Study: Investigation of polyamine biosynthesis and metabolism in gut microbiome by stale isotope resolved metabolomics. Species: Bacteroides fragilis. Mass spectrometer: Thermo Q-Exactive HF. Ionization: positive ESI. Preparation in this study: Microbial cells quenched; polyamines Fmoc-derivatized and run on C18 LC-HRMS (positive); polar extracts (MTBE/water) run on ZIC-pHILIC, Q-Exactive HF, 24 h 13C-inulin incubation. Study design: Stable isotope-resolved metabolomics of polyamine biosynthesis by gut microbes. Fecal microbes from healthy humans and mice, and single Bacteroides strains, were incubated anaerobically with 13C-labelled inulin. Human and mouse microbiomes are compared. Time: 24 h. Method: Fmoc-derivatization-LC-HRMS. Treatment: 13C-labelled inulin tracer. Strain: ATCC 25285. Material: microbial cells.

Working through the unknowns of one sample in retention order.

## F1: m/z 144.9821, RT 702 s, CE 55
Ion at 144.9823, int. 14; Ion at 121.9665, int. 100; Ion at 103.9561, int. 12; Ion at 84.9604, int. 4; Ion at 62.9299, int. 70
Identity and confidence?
Reads as inorganic or metal-containing ion. Estimated probability 0.80.

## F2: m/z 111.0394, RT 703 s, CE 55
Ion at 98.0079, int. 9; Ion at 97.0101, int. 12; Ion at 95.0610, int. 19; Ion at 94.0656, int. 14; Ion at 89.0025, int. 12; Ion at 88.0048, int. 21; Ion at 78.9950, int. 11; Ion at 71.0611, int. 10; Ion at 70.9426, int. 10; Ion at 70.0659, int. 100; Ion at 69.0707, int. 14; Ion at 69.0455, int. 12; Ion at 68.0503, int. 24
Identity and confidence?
No formula scored well. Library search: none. The spectrum may be mixed.

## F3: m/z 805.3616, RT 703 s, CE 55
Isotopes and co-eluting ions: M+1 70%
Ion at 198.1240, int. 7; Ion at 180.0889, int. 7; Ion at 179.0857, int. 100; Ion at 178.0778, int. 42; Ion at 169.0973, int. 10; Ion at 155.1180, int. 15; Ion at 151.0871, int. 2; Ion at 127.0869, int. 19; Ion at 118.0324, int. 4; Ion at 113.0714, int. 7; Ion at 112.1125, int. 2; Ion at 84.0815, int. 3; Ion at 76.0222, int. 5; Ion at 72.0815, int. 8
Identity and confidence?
Small ions: 127.0869 C6H11N2O+, 113.0714 C5H9N2O+, 72.0815 C4H10N+. No formula scored well. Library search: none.

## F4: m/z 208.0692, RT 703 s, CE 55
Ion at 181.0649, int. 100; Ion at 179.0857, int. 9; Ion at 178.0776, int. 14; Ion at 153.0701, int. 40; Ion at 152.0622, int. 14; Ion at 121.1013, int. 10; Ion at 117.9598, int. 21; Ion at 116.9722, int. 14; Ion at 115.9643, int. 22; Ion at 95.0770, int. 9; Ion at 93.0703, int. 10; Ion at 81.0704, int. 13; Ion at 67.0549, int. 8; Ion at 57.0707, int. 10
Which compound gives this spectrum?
No formula scored well. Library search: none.

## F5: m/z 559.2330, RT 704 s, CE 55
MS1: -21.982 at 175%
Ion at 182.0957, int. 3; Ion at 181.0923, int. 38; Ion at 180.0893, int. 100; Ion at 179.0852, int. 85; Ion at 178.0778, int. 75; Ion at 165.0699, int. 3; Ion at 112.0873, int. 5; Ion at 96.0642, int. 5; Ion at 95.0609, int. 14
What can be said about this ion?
Small ions: 112.0873 C5H10N3+, 95.0609 C5H7N2+. No formula scored well. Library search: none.

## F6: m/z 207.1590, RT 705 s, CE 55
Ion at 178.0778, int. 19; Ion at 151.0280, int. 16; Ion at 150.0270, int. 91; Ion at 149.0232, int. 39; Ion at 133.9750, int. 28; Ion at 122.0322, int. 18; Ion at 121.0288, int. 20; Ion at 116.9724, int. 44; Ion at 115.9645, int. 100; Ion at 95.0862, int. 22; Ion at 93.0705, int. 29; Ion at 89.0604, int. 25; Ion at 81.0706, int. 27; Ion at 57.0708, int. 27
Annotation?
Ion formula probably C10H23O4+. The call may need more than this one scan. Some main peaks are unassigned, so the spectrum may be mixed. The spectrum may be mixed.

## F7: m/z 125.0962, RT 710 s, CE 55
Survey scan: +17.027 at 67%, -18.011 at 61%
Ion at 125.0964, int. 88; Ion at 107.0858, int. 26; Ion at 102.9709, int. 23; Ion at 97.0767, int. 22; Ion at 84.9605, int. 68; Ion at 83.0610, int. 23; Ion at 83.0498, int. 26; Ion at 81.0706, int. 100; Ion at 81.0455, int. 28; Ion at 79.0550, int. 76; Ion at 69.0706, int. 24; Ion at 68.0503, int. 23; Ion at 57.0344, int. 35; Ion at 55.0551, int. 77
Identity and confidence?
Losses from the precursor: H2O to 107.0858, C3H6 to 83.0498, C2H6O to 79.0550, C5H8 to 57.0344. Small ions: 107.0858 C8H11+, 97.0767 C5H9N2+, 83.0610 C4H7N2+, 83.0498 C5H7O+, 81.0706 C6H9+, 81.0455 C4H5N2+, 79.0550 C6H7+, 69.0706 C5H9+. No formula scored well. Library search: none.

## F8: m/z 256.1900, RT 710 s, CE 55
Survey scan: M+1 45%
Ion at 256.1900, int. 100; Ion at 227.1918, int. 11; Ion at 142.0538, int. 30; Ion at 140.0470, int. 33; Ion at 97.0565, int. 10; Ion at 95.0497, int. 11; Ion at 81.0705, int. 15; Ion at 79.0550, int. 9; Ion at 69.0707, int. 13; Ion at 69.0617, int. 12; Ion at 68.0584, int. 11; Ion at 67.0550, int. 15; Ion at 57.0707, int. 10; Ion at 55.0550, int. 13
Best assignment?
Small ions: 95.0497 C6H7O+, 81.0705 C6H9+, 79.0550 C6H7+, 69.0707 C5H9+, 67.0550 C5H7+. No formula scored well. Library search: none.

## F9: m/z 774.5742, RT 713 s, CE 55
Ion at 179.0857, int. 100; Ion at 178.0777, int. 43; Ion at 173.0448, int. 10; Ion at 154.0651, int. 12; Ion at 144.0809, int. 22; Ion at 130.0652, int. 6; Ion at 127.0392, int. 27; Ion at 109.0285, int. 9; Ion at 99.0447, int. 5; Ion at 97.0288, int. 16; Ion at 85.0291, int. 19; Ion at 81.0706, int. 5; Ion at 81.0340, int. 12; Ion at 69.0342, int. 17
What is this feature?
Small ions: 127.0392 C6H7O3+, 109.0285 C6H5O2+, 97.0288 C5H5O2+, 85.0291 C4H5O2+, 81.0340 C5H5O+, 69.0342 C4H5O+. No formula scored well. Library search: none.

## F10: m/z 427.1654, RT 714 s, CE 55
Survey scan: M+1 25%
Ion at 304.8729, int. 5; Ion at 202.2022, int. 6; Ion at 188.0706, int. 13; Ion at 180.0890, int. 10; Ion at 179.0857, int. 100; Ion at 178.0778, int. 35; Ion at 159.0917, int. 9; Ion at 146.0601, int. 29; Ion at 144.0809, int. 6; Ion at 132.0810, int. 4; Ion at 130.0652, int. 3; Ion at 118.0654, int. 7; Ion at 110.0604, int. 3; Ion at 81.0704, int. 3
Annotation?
Likely O=C(NC(Cc1c[nH]c2ccccc12)C(=O)O)OCC1c2ccccc2-c2ccccc21 (C26H22N2O4, [M+H]+). Class: Fluorenes. Estimated probability 0.90.
Candidates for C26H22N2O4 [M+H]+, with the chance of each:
  O=C(NC(Cc1c[nH]c2ccccc12)C(=O)O)OCC1c2ccccc2-c2ccccc21 (90%)
  something else (10%)
Annotated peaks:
  m/z 118.0654 C8H8N+ (piece *c1c[nH]c2ccccc12)
  m/z 132.0810 C9H10N+ (piece *Cc1c[nH]c2ccccc12)
  m/z 144.0809 C10H10N+
  m/z 146.0601 C9H8NO+
  m/z 159.0917 C10H11N2+ tryptophan immonium
  m/z 178.0778 C14H10+•
  m/z 179.0857 C14H11+ (piece *CC1c2ccccc2-c2ccccc21)
  m/z 188.0706 C11H10NO2+ (piece *C(Cc1c[nH]c2ccccc12)C(=O)O)

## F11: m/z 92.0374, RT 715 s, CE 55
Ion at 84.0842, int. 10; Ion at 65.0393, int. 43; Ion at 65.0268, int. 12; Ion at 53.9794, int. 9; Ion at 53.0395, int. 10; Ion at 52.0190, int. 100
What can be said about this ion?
Losses from the precursor: HCN to 65.0268. No formula scored well. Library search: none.

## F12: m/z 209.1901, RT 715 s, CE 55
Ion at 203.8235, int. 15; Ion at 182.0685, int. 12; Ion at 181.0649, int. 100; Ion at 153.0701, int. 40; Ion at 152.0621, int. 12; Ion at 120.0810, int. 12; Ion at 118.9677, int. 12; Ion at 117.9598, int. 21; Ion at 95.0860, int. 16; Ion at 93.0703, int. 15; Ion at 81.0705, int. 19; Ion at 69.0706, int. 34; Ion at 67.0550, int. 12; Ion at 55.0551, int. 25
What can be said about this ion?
Small ions: 95.0860 C7H11+, 93.0703 C7H9+, 81.0705 C6H9+, 69.0706 C5H9+, 67.0550 C5H7+. No formula scored well. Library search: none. The spectrum may be mixed.

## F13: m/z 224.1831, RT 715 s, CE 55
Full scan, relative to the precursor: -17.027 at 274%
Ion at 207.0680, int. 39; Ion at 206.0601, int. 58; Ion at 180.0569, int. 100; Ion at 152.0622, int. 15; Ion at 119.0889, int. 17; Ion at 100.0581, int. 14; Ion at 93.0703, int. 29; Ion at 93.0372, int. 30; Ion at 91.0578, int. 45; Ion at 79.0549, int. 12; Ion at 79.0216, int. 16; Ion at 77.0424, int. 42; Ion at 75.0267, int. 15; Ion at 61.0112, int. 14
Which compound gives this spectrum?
No formula scored well. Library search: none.

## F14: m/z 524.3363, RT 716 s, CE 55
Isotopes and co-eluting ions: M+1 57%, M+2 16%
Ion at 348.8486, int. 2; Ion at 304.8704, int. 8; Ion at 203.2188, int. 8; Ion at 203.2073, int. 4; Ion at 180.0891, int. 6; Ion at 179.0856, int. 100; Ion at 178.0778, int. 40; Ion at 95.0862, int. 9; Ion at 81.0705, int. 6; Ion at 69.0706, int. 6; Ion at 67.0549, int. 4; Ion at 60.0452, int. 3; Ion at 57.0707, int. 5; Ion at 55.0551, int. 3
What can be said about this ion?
Small ions: 95.0862 C7H11+, 81.0705 C6H9+, 69.0706 C5H9+. No formula scored well. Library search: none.

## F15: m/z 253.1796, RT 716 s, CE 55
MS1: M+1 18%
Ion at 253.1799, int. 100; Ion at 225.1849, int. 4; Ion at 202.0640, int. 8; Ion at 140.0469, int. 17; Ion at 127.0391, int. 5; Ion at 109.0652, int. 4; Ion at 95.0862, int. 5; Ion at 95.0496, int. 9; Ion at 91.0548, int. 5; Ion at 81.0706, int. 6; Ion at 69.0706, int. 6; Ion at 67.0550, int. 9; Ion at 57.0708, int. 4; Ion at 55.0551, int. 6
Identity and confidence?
Tentatively 4-methoxy-6-nonylpyran-2-one, CCCCCCCCCc1cc(OC)cc(=O)o1 or a related isomer (C15H24O3, [M+H]+). Estimated probability 0.51.
Candidates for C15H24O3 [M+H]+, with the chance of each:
  4-methoxy-6-nonylpyran-2-one, CCCCCCCCCc1cc(OC)cc(=O)o1 (32%)
  6-decan-2-yl-4-hydroxypyran-2-one, CCCCCCCCC(C)c1cc(O)cc(=O)o1 (5%)
  something else (63%)
Annotated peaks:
  m/z 55.0551 C4H7+
  m/z 57.0708 C4H9+
  m/z 67.0550 C5H7+
  m/z 69.0706 C5H9+
  m/z 81.0706 C6H9+
  m/z 91.0548 C7H7+
  m/z 95.0496 C6H7O+
  m/z 95.0862 C7H11+
  m/z 109.0652 C7H9O+
  m/z 127.0391 C6H7O3+
  m/z 140.0469 C7H8O3+•
  m/z 253.1799 C15H25O3+ precursor

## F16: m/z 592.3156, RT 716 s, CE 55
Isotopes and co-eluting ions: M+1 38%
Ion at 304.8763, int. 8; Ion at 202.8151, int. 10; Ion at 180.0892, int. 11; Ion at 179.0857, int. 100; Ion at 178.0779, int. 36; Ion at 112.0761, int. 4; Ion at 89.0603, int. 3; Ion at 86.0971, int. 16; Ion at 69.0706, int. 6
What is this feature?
Small ions: 86.0971 C5H12N+, 69.0706 C5H9+. Often a marker: 86.0971 (leucine or isoleucine immonium); isomers are possible. No formula scored well. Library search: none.

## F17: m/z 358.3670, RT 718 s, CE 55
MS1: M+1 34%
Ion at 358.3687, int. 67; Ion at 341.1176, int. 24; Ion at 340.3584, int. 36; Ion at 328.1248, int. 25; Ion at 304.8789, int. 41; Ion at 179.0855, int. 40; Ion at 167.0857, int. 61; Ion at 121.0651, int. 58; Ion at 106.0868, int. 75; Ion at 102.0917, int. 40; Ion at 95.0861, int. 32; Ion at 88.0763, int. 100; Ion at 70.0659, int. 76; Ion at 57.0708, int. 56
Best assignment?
Losses from the precursor: H2O to 340.3584. Small ions: 121.0651 C8H9O+, 106.0868 C4H12NO2+, 102.0917 C5H12NO+, 95.0861 C7H11+, 88.0763 C4H10NO+, 70.0659 C4H8N+. Often a marker: 70.0659 (proline immonium); isomers are possible. No formula scored well. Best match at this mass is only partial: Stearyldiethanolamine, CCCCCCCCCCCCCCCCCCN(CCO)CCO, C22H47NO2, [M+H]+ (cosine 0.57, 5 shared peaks).

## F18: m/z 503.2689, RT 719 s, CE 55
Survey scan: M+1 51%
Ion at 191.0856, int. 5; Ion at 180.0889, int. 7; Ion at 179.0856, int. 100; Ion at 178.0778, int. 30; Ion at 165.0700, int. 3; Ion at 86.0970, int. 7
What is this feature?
Small ions: 86.0970 C5H12N+. Formula candidates: C26H39N4O4S+ 0.11. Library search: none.

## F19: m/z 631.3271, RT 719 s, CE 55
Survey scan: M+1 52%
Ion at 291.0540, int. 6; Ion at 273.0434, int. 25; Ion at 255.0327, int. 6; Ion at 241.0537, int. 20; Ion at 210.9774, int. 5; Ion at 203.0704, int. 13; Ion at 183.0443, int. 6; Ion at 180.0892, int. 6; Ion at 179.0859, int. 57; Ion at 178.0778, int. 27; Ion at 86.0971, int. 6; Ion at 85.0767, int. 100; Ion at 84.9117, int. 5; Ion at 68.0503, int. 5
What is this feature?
Small ions: 86.0971 C5H12N+, 85.0767 C4H9N2+. No formula scored well. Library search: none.

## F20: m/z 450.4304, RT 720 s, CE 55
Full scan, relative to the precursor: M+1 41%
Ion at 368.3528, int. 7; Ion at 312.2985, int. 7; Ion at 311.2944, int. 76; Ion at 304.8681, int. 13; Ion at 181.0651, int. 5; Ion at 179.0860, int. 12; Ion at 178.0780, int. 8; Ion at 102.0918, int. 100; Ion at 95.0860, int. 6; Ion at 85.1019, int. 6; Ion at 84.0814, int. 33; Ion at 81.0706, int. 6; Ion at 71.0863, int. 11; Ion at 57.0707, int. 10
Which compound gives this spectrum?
Ion formula probably C29H56NO2+. This ion alone may not settle the call. Estimated probability 0.56.
Annotated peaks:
  m/z 57.0707 C4H9+
  m/z 71.0863 C5H11+
  m/z 81.0706 C6H9+
  m/z 84.0814 C5H10N+
  m/z 85.1019 C6H13+
  m/z 95.0860 C7H11+
  m/z 102.0918 C5H12NO+

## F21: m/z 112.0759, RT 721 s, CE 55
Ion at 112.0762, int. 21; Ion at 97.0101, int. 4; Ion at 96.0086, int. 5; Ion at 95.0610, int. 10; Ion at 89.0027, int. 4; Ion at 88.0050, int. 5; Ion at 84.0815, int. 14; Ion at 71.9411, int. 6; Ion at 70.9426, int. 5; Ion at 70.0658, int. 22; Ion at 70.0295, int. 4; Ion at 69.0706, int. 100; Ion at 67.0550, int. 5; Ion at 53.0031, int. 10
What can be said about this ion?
Likely formula C6H9NO ([M+H]+, ion C6H10NO+). Estimated probability 0.73. The spectrum may be mixed.
Annotated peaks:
  m/z 53.0031 C3HO+
  m/z 67.0550 C5H7+
  m/z 69.0706 C5H9+
  m/z 70.0658 C4H8N+
  m/z 84.0815 C5H10N+
  m/z 112.0762 C6H10NO+ precursor

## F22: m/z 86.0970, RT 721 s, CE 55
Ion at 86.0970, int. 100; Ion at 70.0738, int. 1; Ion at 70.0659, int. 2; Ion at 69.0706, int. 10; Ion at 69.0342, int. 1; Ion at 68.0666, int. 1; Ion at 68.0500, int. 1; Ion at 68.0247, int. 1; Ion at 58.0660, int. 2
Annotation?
Losses from the precursor: NH3 to 69.0706, C2H4 to 58.0660. Small ions: 70.0659 C4H8N+, 69.0706 C5H9+. Often a marker: 70.0659 (proline immonium); isomers are possible. No formula scored well. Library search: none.

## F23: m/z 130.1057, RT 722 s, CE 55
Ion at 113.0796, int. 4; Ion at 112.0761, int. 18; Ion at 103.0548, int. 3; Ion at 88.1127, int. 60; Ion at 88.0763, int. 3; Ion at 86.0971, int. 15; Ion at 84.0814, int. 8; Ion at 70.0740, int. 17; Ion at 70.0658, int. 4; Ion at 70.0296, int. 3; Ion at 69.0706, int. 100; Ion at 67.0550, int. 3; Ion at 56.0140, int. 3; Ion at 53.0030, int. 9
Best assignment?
Likely formula C6H12N2O ([M+H]+, ion C6H13N2O+). The selected precursor is its M+1 isotope peak. Estimated probability 0.81. The spectrum may be mixed.

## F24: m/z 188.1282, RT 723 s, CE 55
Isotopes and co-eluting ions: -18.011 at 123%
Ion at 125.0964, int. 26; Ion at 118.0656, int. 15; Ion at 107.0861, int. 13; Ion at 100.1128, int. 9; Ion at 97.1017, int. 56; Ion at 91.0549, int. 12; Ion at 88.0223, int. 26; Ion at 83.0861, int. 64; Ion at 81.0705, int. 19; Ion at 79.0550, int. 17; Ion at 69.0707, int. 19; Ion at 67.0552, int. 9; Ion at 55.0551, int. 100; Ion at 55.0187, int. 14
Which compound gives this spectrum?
Likely formula C9H17NO3 ([M+H]+, ion C9H18NO3+). Estimated probability 0.89.
Annotated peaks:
  m/z 55.0187 C3H3O+
  m/z 55.0551 C4H7+
  m/z 67.0552 C5H7+
  m/z 69.0707 C5H9+
  m/z 79.0550 C6H7+
  m/z 81.0705 C6H9+
  m/z 83.0861 C6H11+
  m/z 91.0549 C7H7+
  m/z 97.1017 C7H13+
  m/z 100.1128 C6H14N+
  m/z 107.0861 C8H11+
  m/z 118.0656 C8H8N+
  m/z 125.0964 C8H13O+

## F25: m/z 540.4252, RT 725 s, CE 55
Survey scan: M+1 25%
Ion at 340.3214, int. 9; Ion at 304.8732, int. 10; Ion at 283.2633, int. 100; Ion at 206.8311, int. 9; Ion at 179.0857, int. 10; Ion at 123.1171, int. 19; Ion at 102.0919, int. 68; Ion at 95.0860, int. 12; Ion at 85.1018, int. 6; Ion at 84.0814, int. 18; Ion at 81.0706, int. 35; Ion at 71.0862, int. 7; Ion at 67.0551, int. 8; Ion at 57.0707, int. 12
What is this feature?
Likely formula C31H57NO6 ([M+H]+, ion C31H58NO6+). Estimated probability 0.79.
Candidates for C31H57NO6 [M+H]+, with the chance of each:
  CCCCCCCCCCCCCCCC(=O)OCCN1C(C)(C)CC(OC(=O)CCC(=O)O)CC1(C)C (in silico) (18%)
  something else (82%)
Annotated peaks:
  m/z 57.0707 C4H9+
  m/z 67.0551 C5H7+
  m/z 71.0862 C5H11+
  m/z 81.0706 C6H9+
  m/z 84.0814 C5H10N+
  m/z 85.1018 C6H13+
  m/z 95.0860 C7H11+
  m/z 102.0919 C5H12NO+
  m/z 123.1171 C9H15+
  m/z 179.0857 C14H11+

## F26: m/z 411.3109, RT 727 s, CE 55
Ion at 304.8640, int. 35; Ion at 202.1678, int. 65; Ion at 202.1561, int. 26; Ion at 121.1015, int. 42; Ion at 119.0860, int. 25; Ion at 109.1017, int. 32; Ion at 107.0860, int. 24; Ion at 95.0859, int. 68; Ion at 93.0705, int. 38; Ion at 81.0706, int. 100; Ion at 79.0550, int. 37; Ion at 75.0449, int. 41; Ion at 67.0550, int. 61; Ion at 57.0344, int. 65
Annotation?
Ion formula probably C24H43O5+.
Annotated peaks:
  m/z 57.0344 C3H5O+
  m/z 67.0550 C5H7+
  m/z 75.0449 C3H7O2+
  m/z 79.0550 C6H7+
  m/z 81.0706 C6H9+
  m/z 93.0705 C7H9+
  m/z 95.0859 C7H11+
  m/z 107.0860 C8H11+
  m/z 109.1017 C8H13+
  m/z 119.0860 C9H11+
  m/z 121.1015 C9H13+

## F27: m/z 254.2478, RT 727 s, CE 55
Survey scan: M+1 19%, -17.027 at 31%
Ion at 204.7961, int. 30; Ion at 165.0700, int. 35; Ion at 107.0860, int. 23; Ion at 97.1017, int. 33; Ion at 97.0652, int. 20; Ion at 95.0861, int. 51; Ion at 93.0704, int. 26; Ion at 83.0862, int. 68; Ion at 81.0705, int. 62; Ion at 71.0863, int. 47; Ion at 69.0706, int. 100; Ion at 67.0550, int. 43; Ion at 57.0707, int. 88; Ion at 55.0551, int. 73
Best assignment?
A weak lead: FA 16:1 amide, C16H31NO, [M+H]+. Estimated probability 0.65.
Annotated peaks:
  m/z 55.0551 C4H7+
  m/z 57.0707 C4H9+
  m/z 67.0550 C5H7+
  m/z 69.0706 C5H9+
  m/z 71.0863 C5H11+
  m/z 81.0705 C6H9+
  m/z 83.0862 C6H11+
  m/z 93.0704 C7H9+
  m/z 95.0861 C7H11+
  m/z 97.0652 C6H9O+
  m/z 97.1017 C7H13+
  m/z 107.0860 C8H11+

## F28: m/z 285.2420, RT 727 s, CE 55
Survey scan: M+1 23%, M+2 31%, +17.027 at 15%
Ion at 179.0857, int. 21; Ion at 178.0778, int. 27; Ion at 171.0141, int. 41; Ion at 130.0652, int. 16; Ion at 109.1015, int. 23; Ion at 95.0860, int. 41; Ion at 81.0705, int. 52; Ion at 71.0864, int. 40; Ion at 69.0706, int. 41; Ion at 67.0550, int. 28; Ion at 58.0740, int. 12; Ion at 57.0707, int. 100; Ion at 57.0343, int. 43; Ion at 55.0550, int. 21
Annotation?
A weak lead: MG 14:0, C17H34O4, [M+H-H2O]+. Estimated probability 0.62.
Annotated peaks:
  m/z 55.0550 C4H7+
  m/z 57.0343 C3H5O+
  m/z 57.0707 C4H9+
  m/z 67.0550 C5H7+
  m/z 69.0706 C5H9+
  m/z 71.0864 C5H11+
  m/z 81.0705 C6H9+
  m/z 95.0860 C7H11+
  m/z 109.1015 C8H13+

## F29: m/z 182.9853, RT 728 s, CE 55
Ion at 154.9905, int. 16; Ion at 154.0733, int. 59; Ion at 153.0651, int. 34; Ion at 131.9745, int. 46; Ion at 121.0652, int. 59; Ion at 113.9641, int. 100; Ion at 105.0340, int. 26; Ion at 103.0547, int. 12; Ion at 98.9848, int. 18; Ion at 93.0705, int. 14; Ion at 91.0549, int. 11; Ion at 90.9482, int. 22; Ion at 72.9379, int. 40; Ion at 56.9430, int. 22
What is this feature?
Losses from the precursor: CO to 154.9905. No formula scored well. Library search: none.
